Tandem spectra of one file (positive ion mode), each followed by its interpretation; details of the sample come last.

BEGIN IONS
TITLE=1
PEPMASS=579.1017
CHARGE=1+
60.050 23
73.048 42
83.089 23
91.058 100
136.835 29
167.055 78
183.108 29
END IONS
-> Reads as siloxane background ion. It comes off at 134 s.

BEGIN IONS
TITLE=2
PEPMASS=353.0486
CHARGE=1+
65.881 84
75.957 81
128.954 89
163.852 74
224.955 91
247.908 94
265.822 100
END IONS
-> Reads as inorganic or metal-containing ion. It comes off at 70 s.

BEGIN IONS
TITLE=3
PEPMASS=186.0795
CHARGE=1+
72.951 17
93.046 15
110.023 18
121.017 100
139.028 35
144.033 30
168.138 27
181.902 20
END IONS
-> Mass differences fit C3H6 to 144.033. No formula scored well. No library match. It comes off at 273 s.

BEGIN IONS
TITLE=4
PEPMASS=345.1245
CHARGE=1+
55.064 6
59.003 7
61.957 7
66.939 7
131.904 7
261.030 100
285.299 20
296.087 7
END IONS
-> Candidate ion formulas, none certain: C18H18FN2O4+ (score 0.34, explains 42%). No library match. It comes off at 282 s.

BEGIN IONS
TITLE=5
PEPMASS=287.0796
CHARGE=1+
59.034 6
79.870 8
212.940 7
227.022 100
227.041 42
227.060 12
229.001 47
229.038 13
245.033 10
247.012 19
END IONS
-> Mass differences fit C3H6 to 245.033, C2H4O2 to 227.060. No formula scored well. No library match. It comes off at 70 s.

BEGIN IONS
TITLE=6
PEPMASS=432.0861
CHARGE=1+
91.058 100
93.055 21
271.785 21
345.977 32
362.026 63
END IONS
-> Candidate ion formulas, none certain: C19H18N3O7S+ (score 0.41, explains 86%). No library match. It comes off at 137 s.

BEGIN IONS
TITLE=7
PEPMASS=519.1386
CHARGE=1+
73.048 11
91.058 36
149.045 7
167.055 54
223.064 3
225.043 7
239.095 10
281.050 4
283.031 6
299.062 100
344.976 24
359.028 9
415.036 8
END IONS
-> Reads as siloxane background ion. It comes off at 129 s.

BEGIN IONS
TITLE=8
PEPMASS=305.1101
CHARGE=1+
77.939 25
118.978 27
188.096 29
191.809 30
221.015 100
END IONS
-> Candidate ion formulas, none certain: C16H15F2N2O2+ (score 0.14, explains 50%). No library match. It comes off at 288 s.

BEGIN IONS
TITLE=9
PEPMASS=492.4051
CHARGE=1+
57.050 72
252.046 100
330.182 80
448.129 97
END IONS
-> Best ion formula, uncertain: C30H54NO4+. Some main peaks are unassigned, so the spectrum may be mixed. It comes off at 236 s.

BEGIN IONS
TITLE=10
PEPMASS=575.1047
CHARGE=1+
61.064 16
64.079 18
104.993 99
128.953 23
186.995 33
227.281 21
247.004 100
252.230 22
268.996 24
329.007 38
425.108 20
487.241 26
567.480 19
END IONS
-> No formula scored well. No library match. The spectrum may be mixed. It comes off at 29 s.

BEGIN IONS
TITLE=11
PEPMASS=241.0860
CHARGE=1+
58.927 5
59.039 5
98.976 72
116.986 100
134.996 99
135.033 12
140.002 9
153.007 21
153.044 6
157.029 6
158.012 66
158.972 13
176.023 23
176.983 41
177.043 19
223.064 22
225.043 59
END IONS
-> Likely calcium adduct ion: CaC9H17N2O3+. The spectrum may be mixed. It comes off at 176 s.

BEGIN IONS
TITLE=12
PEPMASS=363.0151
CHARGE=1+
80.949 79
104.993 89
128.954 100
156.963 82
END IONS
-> Reads as inorganic or metal-containing ion. The spectrum may be mixed. It comes off at 26 s.

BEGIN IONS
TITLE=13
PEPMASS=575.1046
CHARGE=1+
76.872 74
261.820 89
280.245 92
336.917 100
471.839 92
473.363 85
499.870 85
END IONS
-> Reads as inorganic or metal-containing ion. It comes off at 137 s.

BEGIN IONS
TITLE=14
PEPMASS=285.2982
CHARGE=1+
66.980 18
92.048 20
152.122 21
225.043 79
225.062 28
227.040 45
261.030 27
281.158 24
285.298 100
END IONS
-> Reads as siloxane background ion. The spectrum may be mixed. It comes off at 224 s.

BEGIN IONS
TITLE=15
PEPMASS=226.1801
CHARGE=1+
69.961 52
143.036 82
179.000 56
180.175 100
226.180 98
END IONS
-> Best ion formula, uncertain: C13H24NO2+. The spectrum may be mixed. It comes off at 225 s.

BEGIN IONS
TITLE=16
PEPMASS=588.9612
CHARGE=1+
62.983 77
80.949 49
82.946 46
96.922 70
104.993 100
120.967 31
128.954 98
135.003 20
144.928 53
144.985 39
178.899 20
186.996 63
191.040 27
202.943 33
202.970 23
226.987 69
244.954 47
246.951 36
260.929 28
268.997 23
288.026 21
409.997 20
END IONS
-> Reads as inorganic or metal-containing ion. The spectrum may be mixed. It comes off at 19 s.

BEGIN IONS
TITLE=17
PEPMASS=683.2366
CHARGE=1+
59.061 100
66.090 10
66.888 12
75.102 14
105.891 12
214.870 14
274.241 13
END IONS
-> Candidate ion formulas, none certain: C35H40ClN2O10+ (score 0.17, explains 44%). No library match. It comes off at 158 s.

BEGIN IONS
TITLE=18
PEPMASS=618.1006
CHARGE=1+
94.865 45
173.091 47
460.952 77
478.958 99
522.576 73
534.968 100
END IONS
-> Reads as inorganic or metal-containing ion. It comes off at 89 s.

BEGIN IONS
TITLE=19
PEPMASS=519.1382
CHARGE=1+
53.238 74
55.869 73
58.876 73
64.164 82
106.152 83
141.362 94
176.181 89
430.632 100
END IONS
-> Reads as siloxane background ion. A better scan would help confirm this. It comes off at 74 s.

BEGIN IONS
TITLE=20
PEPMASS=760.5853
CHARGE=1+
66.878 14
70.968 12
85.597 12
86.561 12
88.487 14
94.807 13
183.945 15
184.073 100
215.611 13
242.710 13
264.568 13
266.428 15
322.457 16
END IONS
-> Likely formula C42H82NO8P ([M+H]+, ion C42H83NO8P+). Some main peaks are unassigned, so the spectrum may be mixed. It comes off at 184 s.

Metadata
Organism or sample type: Homo sapiens
Acquired on: Thermo Scientific Q Exactive Orbitrap
Material: cerebrospinal fluid
Treatment: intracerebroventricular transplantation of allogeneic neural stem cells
Method: lipidomics positive mode
Time: 1 month after transplantation
Clinical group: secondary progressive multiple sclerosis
Run details: time group: FU1
Title: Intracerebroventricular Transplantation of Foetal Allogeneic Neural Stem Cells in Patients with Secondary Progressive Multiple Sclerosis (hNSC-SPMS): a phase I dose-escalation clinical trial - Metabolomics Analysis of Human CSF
